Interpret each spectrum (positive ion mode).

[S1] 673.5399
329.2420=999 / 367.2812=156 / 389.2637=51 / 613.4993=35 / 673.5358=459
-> Ranked ion formulas (unconfirmed): C37H73N2O8+ 0.10. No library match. It comes off at 192 s.

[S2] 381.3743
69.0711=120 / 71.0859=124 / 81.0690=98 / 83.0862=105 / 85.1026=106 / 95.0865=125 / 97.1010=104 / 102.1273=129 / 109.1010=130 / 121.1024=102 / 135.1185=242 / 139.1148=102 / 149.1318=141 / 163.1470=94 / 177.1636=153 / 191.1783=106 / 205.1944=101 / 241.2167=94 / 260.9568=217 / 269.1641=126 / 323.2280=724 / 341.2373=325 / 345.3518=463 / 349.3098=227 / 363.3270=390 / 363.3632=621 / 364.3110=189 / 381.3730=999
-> Tentative composition C25H49O2+. It comes off at 197 s.

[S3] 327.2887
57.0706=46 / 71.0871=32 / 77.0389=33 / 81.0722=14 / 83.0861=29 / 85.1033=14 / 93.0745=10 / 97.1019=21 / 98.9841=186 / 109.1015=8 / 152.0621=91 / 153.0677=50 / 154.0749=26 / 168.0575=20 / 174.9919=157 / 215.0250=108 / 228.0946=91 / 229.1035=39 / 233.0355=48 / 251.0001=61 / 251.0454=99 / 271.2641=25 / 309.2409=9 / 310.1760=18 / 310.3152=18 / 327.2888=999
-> Tentative composition C20H39O3+. This spectrum alone may not be enough to confirm it. It comes off at 200 s.

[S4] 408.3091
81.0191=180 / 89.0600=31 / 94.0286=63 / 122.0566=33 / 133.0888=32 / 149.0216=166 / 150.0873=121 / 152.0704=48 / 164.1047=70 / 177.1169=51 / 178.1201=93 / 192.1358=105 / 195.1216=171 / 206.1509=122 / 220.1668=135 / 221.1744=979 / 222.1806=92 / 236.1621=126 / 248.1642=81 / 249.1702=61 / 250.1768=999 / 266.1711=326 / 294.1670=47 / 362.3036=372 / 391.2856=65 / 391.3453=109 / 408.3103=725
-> Mass differences fit CH2O2 to 362.3036. No formula scored well. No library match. It comes off at 200 s.

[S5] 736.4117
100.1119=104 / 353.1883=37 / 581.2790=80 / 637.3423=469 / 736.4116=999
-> Fragments with one fitting formula: 100.1119 C6H14N+. Ranked ion formulas (unconfirmed): C35H62NO15+ 0.44. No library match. It comes off at 203 s.

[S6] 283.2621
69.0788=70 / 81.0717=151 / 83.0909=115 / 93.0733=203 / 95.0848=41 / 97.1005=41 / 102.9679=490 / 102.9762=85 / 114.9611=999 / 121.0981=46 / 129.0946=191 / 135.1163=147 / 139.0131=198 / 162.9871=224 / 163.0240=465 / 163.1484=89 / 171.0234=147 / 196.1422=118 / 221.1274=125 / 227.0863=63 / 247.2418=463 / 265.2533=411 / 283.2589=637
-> Composition C18H35O2+; not identified further. It comes off at 204 s.

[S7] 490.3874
83.0862=45 = C6H11+ / 100.1125=867 = C6H14N+ / 313.2746=225 = C19H37O3+ (C11H15NO lost) / 391.2866=42 / 455.3357=453 / 490.3890=999 = precursor
-> Ion C30H52NO4+, likely [M+H]+ of C30H51NO4; structure open. It comes off at 205 s.

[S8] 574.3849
93.0703=19 = C7H9+ / 104.1055=47 / 147.1164=30 = C11H15+ / 149.0213=30 / 187.1465=20 / 205.0856=59 = C12H13O3+ / 223.1706=22 = C14H23O2+ / 225.1611=22 / 277.2148=74 / 279.1626=73 / 279.2300=108 / 369.3351=70 = C23H45O3+ / 387.3238=58 / 411.3141=40 / 442.3382=21 = C23H50NNaO3P+ (C5H8O4 lost) / 451.3596=21 / 460.3526=31 / 473.3632=96 / 487.3760=32 / 515.3076=416 = C25H49NaO7P+ (C3H9N lost) / 515.3318=22 / 521.4379=100 / 539.4432=57 / 556.4407=81 / 557.4592=308 / 557.4862=23 / 572.5620=23 / 574.3846=999 = precursor
-> Ion C28H58NNaO7P+, likely [M+Na]+ of C28H58NO7P; structure open. It comes off at 207 s.

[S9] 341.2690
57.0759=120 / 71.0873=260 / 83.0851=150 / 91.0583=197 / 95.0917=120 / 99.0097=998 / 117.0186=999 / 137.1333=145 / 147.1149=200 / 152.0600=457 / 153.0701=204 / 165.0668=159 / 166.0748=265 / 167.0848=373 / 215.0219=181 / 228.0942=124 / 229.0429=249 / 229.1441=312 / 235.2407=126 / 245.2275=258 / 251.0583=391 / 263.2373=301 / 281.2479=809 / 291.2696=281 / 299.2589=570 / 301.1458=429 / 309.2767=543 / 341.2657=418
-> Tentative composition C20H37O4+. It comes off at 209 s.

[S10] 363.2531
138.9981=15 / 149.0224=38 / 204.9393=37 / 251.0437=20 / 251.1249=119 = C12H20NaO4+ (C8H16 lost) / 363.2509=999 = precursor
-> [M+Na]+ of C20H36O4; best candidate, uncertain: Bis(2-ethylhexyl), CCCCC(CC)COC(=O)C=CC(=O)OCC(CC)CCCC. Class: Fatty Acyls. This ion alone may not settle the call. It comes off at 210 s.

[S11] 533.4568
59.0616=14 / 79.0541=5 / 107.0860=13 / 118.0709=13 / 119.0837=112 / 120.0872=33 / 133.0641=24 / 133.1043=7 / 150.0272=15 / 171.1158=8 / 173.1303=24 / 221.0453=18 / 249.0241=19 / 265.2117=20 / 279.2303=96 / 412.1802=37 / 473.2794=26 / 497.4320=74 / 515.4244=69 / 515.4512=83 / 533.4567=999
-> Tentative composition C34H61O4+. A better scan would help confirm this. It comes off at 210 s.

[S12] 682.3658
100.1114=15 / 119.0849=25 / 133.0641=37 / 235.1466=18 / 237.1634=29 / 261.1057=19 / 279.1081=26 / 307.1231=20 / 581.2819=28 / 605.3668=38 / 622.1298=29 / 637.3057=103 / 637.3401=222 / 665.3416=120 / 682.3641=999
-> Mass differences fit CH3NO to 637.3401, C2H7N to 637.3057. Fragments with one fitting formula: 100.1114 C6H14N+. No formula scored well. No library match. It comes off at 211 s.

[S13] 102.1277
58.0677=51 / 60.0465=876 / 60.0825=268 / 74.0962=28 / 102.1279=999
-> Tentative composition C6H16N+. It comes off at 211 s.

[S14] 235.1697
57.0712=101 / 67.0563=9 / 119.0844=6 / 179.1051=180 = C11H15O2+ (C4H8 lost) / 192.1540=16 / 219.1367=8 = C14H19O2+ (CH4 lost) / 235.1692=999 = precursor
-> Ion C15H23O2+, likely [M+H]+ of C15H22O2; structure open. It comes off at 212 s.
Possible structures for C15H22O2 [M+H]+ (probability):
- Petasol, C=C(C)C1CC2(C)C(=CC1=O)CCC(O)C2C: 0.25
- 3,5-Ditert-butyl-4-hydroxybenzaldehyde, CC(C)(C)c1cc(C=O)cc(C(C)(C)C)c1O: 0.08
- none of these: 0.67

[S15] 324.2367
69.0704=54 = C5H9+ / 83.0854=22 = C6H11+ / 101.0611=11 / 109.1051=13 / 112.0760=273 = C6H10NO+ / 123.1173=78 = C9H15+ / 146.0629=234 = C6H12NOS+ (C13H22 lost) / 149.0219=50 / 179.1801=50 = C13H23+ (C6H11NOS lost) / 186.0909=19 / 205.0831=25 / 279.1532=14 / 279.1635=34 / 306.2336=19 / 324.2366=999 = precursor
-> Tentative composition C19H34NOS+. It comes off at 212 s.

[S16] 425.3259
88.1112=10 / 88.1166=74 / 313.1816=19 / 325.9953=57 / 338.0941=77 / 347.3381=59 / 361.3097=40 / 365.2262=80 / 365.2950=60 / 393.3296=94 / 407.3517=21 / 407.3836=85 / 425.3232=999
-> Tentative composition C23H46NaO5+. This ion alone may not settle the call. It comes off at 213 s.

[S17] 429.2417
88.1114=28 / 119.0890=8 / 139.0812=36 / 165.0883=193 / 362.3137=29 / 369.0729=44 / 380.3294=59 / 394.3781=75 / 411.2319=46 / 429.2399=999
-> Mass differences fit H2O to 411.2319. Fragments with one fitting formula: 88.1114 C5H14N+. No formula scored well. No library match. It comes off at 213 s.

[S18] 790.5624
184.0728=215 = C5H15NO4P+ / 772.5507=222 = C42H79NO9P+ (H2O lost) / 772.5954=7 / 790.5582=999 = precursor
-> Probably PC 34:2;O2, C42H80NO10P, as [M+H]+. It comes off at 213 s.

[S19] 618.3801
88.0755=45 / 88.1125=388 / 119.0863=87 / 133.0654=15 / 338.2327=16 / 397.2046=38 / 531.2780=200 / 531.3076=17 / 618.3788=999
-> Fragments with one fitting formula: 119.0863 C9H11+, 88.1125 C5H14N+, 88.0755 C4H10NO+. No formula scored well. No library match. It comes off at 216 s.

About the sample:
Preparation in this study: Serum lipid extraction.
Run type: pooled QC
Method: LC-QTOF positive mode
Project: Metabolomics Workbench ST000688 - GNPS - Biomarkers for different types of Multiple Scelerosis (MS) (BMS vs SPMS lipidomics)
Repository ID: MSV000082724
